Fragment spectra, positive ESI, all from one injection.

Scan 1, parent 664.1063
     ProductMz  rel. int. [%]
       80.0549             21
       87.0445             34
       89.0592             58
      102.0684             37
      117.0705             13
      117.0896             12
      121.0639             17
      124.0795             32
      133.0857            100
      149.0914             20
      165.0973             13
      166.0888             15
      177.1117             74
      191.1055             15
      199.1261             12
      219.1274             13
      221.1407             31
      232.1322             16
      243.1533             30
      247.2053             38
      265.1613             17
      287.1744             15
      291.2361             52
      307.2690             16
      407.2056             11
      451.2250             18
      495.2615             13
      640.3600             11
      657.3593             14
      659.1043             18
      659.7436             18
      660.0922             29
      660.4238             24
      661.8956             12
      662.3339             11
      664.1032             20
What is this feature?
By mass alone: 149.0914 C5H13N2O3+, 117.0705 C9H9+, 89.0592 C4H9O2+, 87.0445 C4H7O2+. Commonly read as 89.0592 (polyethylene glycol unit), though other structures fit. It comes off at 6.2 min.

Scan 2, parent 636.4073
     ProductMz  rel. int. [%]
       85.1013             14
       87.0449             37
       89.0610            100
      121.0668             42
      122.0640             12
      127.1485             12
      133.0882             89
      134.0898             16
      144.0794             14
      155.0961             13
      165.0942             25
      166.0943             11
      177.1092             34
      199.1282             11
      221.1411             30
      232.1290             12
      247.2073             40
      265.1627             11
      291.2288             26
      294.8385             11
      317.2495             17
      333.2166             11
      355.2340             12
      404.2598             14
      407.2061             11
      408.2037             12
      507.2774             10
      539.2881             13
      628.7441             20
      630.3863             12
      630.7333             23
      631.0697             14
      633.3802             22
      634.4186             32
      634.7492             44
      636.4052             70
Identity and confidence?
Ion formula probably C33H59NNaO9+. This ion alone may not settle the call. It comes off at 6.2 min.

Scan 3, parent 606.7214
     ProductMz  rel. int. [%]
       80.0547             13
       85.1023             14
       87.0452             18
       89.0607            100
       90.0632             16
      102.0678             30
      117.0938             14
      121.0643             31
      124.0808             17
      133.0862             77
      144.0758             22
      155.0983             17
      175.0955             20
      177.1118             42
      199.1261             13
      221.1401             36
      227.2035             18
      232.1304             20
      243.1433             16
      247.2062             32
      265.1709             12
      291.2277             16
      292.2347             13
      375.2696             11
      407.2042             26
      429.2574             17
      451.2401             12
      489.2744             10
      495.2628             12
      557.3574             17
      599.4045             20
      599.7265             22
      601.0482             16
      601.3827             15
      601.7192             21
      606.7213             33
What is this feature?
By mass alone: 144.0758 C5H10N3O2+. It comes off at 6.2 min.

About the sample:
Organism or sample type: Homo sapiens
Instrument: maXis impact HD
Study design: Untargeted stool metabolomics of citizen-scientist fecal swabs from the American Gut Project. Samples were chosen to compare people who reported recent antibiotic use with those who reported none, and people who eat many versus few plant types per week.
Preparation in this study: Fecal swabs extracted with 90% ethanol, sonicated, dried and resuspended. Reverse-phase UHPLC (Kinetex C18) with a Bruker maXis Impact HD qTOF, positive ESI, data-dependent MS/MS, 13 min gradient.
Material: stool (fecal swab)
Method: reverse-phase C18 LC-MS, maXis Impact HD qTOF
Extract: 90% ethanol-water
Title: American Gut Phase 1 - Metabolomics
Accession: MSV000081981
